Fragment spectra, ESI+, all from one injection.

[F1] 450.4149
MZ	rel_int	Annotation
57.0706	12	C4H9+
74.0970	100
75.1001	4
89.0602	31
133.0858	14
177.1123	2
239.1479	7
Call: Ion formula probably C25H56NO5+. (p = 0.66). RT = 710 s

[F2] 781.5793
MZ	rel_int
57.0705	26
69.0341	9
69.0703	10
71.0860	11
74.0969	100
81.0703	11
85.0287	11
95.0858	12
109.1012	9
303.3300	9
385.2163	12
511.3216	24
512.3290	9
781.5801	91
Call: By mass alone: 109.1012 C8H13+, 95.0858 C7H11+, 85.0287 C4H5O2+, 81.0703 C6H9+, 74.0969 C4H12N+, 71.0860 C5H11+, 69.0703 C5H9+, 69.0341 C4H5O+, 57.0705 C4H9+. No formula scored well. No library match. RT = 711 s

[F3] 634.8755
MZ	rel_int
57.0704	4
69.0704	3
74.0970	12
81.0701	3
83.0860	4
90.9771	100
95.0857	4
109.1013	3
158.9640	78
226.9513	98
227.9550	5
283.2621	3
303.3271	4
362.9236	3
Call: Likely inorganic or metal-containing ion. (p = 0.80). RT = 711 s

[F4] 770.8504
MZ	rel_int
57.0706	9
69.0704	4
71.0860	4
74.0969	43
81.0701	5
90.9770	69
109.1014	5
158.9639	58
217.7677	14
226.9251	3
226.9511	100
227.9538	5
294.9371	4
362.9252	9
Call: By mass alone: 109.1014 C8H13+, 74.0969 C4H12N+. No formula scored well. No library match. RT = 709 s

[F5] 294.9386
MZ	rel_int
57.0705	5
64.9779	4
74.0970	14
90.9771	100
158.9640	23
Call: Likely inorganic or metal-containing ion. (p = 0.80). RT = 712 s

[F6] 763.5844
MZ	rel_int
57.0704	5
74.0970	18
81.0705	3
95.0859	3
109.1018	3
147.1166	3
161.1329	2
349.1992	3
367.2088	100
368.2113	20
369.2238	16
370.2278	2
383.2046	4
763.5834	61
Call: C47H80NaO6+; most likely C47H80O6 as [M+Na]+. No structure assigned. RT = 712 s

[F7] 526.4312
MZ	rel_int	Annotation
57.0707	6	C4H9+
71.0860	5	C5H11+
74.0971	14
85.1016	3
87.0446	3
89.0601	100
90.0633	3
133.0860	45
134.0890	4
177.1124	10
239.1485	2
303.3400	5
327.1994	6
Call: Ion formula probably C27H60NO8+. (p = 0.62). RT = 710 s.
Possible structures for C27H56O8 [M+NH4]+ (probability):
- CCCCCCCCCCCCCOCCOCCOCCOCCOCCOCCOCCO: 0.24
- CC(C)CCCCCCCCCCOCCOCCOCCOCCOCCOCCOCCO: 0.03
- CCCCCCCCCCCC(C)OCCOCCOCCOCCOCCOCCOCCO (in silico): 0.03
- none of these: 0.70

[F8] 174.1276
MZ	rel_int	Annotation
57.0340	2
57.0704	2	C4H9+ (C8H7N lost)
73.0289	5
104.0708	2
118.0652	6	C8H8N+ (C4H8 lost)
132.0808	23	C9H10N+ (C3H6 lost)
133.0843	3
144.0804	2	C10H10N+ (C2H6 lost)
145.0884	4	C10H11N+•
148.0962	3
158.0808	3
158.0964	3	C11H12N+ (CH4 lost)
159.1038	8	C11H13N+•
174.1275	100	precursor
Call: C12H16N+; most likely C12H15N as [M+H]+. No structure assigned. A better scan would help confirm this. (p = 0.88). RT = 710 s.
Possible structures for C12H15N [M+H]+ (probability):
- 2,2,4-Trimethyl-1,2-dihydroquinoline, CC1=CC(C)(C)Nc2ccccc21: 0.39
- none of these: 0.61

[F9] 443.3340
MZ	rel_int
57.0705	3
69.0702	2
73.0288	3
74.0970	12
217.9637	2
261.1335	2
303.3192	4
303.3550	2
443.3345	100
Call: Composition C23H48NaO6+; not identified further. This ion alone may not settle the call. RT = 713 s

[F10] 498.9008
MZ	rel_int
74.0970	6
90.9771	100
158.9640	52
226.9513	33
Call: Likely salt cluster ion: C7H3O10F6Na6+. (p = 0.96). RT = 709 s

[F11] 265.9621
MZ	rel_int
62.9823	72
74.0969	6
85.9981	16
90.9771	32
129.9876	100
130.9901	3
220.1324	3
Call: Likely inorganic or metal-containing ion. (p = 0.80). RT = 708 s

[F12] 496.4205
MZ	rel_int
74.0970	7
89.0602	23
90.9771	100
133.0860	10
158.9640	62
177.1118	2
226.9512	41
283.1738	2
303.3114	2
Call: Ion formula probably C26H58NO7+. Much of the strong signal is not assigned to this ion. RT = 713 s

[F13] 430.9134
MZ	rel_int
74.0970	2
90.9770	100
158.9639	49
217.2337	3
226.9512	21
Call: Likely salt cluster ion: C6H6O12Na7+. (p = 0.84). RT = 710 s

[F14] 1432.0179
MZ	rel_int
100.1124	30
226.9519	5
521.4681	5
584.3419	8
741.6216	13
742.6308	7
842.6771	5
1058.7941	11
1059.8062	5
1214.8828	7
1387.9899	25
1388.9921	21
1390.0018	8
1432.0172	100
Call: By mass alone: 100.1124 C6H14N+. No formula scored well. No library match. RT = 712 s

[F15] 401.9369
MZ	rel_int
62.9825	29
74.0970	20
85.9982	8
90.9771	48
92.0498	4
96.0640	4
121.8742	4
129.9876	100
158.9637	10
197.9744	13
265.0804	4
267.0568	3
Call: Likely inorganic or metal-containing ion. (p = 0.80). RT = 712 s

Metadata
MS platform: Q Exactive HF
Study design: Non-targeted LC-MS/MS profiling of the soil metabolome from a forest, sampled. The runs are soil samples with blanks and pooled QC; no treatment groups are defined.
Sample: run type: blank
Title: Tuebingen Forest Soil Meta-Metabolome
Accession: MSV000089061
